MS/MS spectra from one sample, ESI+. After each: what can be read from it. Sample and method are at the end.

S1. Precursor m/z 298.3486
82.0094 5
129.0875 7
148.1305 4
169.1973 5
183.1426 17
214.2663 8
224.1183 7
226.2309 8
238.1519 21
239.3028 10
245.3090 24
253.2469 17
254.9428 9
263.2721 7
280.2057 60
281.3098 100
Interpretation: Ion formula C20H44N+; adduct and structure open. Some main peaks are unassigned, so the spectrum may be mixed. Eluted at 557 s.

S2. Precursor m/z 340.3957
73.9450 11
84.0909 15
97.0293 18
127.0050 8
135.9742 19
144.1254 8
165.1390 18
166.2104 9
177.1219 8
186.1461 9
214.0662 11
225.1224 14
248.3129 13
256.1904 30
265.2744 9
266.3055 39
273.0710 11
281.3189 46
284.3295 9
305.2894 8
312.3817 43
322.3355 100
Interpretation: Low-mass fragments fit 97.0293 C5H5O2+. No formula scored well. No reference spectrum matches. Eluted at 770 s.

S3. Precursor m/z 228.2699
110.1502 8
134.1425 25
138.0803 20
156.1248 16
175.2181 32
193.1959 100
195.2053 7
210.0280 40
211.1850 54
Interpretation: Best ion formula, uncertain: C15H34N+. Some main peaks are unassigned, so the spectrum may be mixed. Eluted at 481 s.

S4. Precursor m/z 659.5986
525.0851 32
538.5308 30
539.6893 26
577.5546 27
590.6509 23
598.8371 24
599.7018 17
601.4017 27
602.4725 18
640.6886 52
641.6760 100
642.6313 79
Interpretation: Reads as inorganic or metal-containing ion. Eluted at 1568 s.

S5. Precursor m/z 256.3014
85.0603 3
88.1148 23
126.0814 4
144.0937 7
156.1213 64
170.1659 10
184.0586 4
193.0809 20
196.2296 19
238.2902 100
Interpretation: Neutral losses: H2O to 238.2902. No formula scored well. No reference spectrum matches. Eluted at 594 s.

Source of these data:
Organism: Homo sapiens
MS platform: LTQ Orbitrap Velos
Study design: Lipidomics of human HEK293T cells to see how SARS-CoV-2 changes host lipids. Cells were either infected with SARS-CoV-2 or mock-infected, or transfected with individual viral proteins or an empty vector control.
This injection: time: 48 h; treatment: viral protein E plasmid; material: cells; strain: HEK293T
Data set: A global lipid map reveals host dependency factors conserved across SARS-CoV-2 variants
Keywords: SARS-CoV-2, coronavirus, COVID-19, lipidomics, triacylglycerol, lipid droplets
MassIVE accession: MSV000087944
